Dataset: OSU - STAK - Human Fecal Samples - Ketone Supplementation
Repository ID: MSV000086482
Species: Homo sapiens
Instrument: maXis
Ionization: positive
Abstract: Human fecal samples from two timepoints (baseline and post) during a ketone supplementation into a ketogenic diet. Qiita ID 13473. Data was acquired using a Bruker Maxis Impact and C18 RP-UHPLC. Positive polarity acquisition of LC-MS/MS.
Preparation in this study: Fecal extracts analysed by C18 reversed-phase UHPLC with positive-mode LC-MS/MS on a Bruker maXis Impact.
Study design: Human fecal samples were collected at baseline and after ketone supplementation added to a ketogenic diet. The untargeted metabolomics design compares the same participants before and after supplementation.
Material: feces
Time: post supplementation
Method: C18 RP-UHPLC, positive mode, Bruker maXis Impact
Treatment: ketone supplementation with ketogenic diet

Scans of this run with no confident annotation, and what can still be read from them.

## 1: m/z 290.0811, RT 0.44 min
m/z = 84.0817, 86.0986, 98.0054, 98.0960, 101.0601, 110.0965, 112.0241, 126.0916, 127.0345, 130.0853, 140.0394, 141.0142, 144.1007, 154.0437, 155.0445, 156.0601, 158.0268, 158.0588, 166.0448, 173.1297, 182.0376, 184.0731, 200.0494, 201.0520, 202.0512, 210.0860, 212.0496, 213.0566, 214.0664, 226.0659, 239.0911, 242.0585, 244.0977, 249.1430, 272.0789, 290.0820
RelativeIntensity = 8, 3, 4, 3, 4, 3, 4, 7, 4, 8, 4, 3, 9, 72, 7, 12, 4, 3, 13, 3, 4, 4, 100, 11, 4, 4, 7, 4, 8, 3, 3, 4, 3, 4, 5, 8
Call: Low-mass fragments fit 84.0817 C5H10N+. Formula candidates: C10H16N3O5S+ (score 0.23, explains 85%). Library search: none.

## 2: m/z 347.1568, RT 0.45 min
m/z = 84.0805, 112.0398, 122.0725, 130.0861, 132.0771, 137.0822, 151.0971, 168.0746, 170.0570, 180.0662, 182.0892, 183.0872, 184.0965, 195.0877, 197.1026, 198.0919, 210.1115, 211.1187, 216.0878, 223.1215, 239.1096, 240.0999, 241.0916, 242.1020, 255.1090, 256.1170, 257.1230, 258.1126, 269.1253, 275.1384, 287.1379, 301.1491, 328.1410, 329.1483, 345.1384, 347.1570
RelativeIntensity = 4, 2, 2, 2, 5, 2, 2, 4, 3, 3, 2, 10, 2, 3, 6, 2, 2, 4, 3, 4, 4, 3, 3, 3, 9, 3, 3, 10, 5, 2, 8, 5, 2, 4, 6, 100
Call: Losses from the precursor: CH2O2 to 301.1491. Low-mass fragments fit 112.0398 C5H6NO2+, 84.0805 C5H10N+. Formula candidates: C13H23N4O7+ (score 0.25, explains 90%). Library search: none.

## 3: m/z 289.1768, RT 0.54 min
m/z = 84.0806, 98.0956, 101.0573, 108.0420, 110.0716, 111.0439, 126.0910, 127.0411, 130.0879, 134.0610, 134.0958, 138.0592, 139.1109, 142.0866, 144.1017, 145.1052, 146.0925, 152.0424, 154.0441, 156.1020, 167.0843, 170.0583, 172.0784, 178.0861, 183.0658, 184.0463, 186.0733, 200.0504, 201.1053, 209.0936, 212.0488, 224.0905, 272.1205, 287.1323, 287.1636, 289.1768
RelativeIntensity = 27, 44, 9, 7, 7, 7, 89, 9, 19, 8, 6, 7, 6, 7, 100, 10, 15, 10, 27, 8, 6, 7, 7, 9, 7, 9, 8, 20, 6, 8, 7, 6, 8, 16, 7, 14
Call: Ion C13H25N2O5+, likely [M+H]+ of C13H24N2O5; structure open. Class: Carboxylic acids and derivatives. This scan alone may not settle the call. (p = 0.84).
Annotated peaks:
289.1768: C13H25N2O5+ (precursor)
209.0936: C10H13N2O3+ (loss of C3H12O2)
178.0861: C10H12NO2+
156.1020: C8H14NO2+
144.1017: C7H14NO2+
142.0866: C7H12NO2+
139.1109: C9H15O+
134.0958: C9H12N+
134.0610: C8H8NO+
126.0910: C7H12NO+
111.0439: C6H7O2+
98.0956: C6H12N+
84.0806: C5H10N+

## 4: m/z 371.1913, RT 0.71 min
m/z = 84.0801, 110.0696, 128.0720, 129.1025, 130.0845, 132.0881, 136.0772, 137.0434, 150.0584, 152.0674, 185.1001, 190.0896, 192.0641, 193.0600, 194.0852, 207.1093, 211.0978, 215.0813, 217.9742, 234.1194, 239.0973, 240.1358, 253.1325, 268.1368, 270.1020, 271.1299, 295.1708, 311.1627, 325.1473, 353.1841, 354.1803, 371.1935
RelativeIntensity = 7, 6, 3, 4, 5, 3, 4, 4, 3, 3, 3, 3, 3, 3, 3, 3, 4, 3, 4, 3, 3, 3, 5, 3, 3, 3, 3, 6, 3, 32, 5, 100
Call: Losses from the precursor: C2H6O to 325.1473. Low-mass fragments fit 136.0772 C8H10NO+, 128.0720 C6H10NO2+, 84.0801 C5H10N+. No formula scored well. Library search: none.

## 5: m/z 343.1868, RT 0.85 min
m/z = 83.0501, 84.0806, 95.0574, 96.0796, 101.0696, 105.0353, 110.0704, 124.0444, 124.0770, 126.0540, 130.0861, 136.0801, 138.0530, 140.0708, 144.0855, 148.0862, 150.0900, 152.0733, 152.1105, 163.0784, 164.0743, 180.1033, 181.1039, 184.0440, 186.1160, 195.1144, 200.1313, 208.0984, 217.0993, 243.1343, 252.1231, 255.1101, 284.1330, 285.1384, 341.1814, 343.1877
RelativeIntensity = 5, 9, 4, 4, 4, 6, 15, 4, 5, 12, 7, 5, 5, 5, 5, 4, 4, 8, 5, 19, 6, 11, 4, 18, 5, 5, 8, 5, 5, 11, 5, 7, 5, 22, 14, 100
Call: Losses from the precursor: C3H9NO2 to 252.1231. Low-mass fragments fit 124.0770 C7H10NO+, 84.0806 C5H10N+, 83.0501 C5H7O+. No formula scored well. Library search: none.

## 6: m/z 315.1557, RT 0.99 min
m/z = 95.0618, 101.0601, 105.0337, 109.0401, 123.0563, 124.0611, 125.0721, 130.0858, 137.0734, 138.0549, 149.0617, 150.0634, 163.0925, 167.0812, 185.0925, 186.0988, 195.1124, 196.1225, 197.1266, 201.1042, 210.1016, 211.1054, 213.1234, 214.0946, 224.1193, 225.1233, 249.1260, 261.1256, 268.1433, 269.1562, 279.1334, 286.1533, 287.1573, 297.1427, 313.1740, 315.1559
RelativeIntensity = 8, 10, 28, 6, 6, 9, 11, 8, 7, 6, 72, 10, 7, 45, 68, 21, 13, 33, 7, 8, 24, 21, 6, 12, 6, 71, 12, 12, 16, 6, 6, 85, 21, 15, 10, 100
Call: Low-mass fragments fit 125.0721 C6H9N2O+, 95.0618 C5H7N2+. No formula scored well. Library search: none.

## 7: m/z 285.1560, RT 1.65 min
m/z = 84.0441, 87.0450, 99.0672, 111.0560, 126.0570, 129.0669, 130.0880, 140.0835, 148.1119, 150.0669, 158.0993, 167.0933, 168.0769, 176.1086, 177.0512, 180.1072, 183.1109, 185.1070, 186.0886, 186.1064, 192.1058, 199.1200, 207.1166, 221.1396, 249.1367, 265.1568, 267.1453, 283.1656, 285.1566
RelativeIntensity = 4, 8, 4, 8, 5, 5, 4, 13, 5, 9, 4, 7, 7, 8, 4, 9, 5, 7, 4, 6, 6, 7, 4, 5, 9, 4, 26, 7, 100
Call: Losses from the precursor: H2O to 267.1453, CH2O2 + H2O to 221.1396. Formula candidates: C12H21N4O4+ (score 0.88, explains 68%). If right, neutral C12H20N4O4, [M+H]+. Assuming C12H21N4O4+: main product ions: 267.1453 C12H19N4O3+, 249.1367 C12H17N4O2+, 221.1396 C11H17N4O+, 199.1200 C8H15N4O2+, 186.0886 C7H12N3O3+, 176.1086 C11H14NO+, 168.0769 C7H10N3O2+, 167.0933 C7H11N4O+, 150.0669 C7H8N3O+, 148.1119 C10H14N+, 129.0669 C5H9N2O2+, 111.0560 C5H7N2O+, 87.0450 C4H7O2+, 84.0441 C4H6NO+. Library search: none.

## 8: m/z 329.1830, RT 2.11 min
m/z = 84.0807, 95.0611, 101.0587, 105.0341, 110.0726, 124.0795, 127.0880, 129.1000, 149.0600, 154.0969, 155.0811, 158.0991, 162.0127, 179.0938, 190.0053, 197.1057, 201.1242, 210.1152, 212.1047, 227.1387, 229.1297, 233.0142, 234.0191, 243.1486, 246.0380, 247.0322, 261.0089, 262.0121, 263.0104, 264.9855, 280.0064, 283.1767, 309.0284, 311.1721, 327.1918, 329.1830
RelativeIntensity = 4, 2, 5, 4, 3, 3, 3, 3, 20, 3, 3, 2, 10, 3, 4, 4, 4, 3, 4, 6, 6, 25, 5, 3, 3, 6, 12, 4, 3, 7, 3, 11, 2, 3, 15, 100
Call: Losses from the precursor: H2O to 311.1721, CH2O2 to 283.1767. Low-mass fragments fit 127.0880 C6H11N2O+, 95.0611 C5H7N2+, 84.0807 C5H10N+. No formula scored well. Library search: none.

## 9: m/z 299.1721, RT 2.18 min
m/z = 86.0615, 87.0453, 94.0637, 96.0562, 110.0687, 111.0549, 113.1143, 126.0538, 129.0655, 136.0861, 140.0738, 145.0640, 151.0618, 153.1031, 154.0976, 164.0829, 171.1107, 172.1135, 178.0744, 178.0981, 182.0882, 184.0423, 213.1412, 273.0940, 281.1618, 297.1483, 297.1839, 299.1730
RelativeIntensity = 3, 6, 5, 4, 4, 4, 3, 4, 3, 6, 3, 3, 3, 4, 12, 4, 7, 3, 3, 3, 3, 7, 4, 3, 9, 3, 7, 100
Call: Losses from the precursor: H2O to 281.1618. Low-mass fragments fit 87.0453 C4H7O2+, 86.0615 C4H8NO+. No formula scored well. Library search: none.

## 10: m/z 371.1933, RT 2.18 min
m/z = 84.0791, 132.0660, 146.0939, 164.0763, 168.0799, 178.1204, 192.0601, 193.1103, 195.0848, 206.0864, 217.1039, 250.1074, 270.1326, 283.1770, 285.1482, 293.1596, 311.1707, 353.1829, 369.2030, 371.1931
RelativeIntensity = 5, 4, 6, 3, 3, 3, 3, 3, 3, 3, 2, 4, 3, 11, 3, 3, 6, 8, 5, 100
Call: Losses from the precursor: H2O to 353.1829, C2H4O2 to 311.1707. Low-mass fragments fit 132.0660 C5H10NO3+. No formula scored well. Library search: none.

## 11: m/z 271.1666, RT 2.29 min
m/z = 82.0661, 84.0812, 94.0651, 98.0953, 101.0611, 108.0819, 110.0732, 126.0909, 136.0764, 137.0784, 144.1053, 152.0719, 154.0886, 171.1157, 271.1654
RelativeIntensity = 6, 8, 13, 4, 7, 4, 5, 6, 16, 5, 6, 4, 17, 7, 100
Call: Best ion formula, uncertain: C13H23N2O4+. This scan alone may not settle the call. (p = 0.86).
Annotated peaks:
271.1654: C13H23N2O4+ (precursor)
152.0719: C8H10NO2+
136.0764: C8H10NO+
126.0909: C7H12NO+
108.0819: C7H10N+
101.0611: C5H9O2+
94.0651: C6H8N+
84.0812: C5H10N+
82.0661: C5H8N+

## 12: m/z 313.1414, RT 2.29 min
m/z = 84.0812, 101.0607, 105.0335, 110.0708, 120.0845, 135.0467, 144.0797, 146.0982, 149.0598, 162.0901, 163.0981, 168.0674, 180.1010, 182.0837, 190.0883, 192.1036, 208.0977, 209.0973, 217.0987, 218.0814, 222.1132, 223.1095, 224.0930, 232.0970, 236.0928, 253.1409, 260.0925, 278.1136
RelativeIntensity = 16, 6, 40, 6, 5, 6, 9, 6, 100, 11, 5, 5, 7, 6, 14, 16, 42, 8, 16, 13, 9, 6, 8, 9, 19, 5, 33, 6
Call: Low-mass fragments fit 101.0607 C5H9O2+, 84.0812 C5H10N+. Formula candidates: C14H21N2O6+ (score 0.15, explains 92%). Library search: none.

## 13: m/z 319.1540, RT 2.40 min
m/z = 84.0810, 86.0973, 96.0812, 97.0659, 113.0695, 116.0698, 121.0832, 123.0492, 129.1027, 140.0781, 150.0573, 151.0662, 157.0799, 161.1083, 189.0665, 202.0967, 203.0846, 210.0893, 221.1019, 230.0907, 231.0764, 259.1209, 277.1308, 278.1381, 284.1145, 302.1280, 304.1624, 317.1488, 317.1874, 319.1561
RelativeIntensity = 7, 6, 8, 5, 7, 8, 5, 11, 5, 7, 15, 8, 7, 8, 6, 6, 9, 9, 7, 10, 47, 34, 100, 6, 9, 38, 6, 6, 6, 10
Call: Best ion formula, uncertain: C14H19N6O3+. This scan alone may not settle the call. (p = 0.65).
Annotated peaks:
284.1145: C14H14N5O2+ (loss of H2O + NH3)
277.1308: C13H17N4O3+ (loss of CH2N2)
259.1209: C13H15N4O2+ (loss of CH4N2O)
231.0764: C12H11N2O3+ (loss of C2H8N4)
210.0893: C9H12N3O3+
189.0665: C10H9N2O2+
161.1083: C10H13N2+
129.1027: C6H13N2O+
97.0659: C6H9O+
96.0812: C6H10N+
86.0973: C5H12N+
84.0810: C5H10N+

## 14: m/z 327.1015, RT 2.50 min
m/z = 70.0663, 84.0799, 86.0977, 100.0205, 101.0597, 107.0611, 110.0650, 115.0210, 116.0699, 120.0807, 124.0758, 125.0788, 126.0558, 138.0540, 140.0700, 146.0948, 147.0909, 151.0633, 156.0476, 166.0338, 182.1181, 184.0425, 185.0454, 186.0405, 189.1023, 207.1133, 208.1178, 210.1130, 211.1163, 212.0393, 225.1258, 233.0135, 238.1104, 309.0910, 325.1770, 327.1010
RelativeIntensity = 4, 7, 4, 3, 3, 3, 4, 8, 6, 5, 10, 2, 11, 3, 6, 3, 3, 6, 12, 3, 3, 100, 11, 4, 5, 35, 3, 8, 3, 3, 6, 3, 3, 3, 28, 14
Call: Formula candidates: C14H19N2O5S+ (score 0.52, explains 85%). If right, neutral C14H18N2O5S, [M+H]+. Assuming C14H19N2O5S+: fragment formulas: 210.1130 C11H16NO3+, 207.1133 C11H15N2O2+, 189.1023 C11H13N2O+, 186.0405 C7H8NO5+, 184.0425 C8H10NO2S+, 156.0476 C7H10NOS+, 140.0700 C7H10NO2+, 126.0558 C6H8NO2+, 124.0758 C7H10NO+, 120.0807 C8H10N+, 116.0699 C5H10NO2+, 115.0210 C5H7OS+, 86.0977 C5H12N+, 84.0799 C5H10N+, 70.0663 C4H8N+. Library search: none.

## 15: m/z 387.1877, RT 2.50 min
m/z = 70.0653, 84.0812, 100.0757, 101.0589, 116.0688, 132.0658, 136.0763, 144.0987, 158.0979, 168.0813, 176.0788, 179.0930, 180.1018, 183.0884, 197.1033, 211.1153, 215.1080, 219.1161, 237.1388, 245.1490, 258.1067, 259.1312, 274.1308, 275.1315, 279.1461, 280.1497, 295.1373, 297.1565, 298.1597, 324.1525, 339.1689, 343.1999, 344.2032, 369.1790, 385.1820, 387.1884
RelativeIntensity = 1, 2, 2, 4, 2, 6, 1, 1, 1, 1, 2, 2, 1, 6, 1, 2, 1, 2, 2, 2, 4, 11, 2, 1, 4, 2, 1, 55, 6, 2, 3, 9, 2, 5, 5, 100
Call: Low-mass fragments fit 132.0658 C5H10NO3+. Formula candidates: C16H27N4O7+ (score 0.17, explains 84%). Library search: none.

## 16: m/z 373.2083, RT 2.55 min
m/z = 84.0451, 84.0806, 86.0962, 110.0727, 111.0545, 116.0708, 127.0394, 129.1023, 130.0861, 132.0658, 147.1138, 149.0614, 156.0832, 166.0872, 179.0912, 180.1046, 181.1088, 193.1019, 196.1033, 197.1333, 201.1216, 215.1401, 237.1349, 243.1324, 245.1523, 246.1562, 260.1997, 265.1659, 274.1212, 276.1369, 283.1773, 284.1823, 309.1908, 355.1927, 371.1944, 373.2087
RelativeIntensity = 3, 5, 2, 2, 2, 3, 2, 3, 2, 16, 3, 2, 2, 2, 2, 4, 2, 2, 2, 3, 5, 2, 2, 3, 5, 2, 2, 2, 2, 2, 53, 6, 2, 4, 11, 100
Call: Low-mass fragments fit 132.0658 C5H10NO3+, 116.0708 C5H10NO2+, 84.0806 C5H10N+, 84.0451 C4H6NO+. No formula scored well. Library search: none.
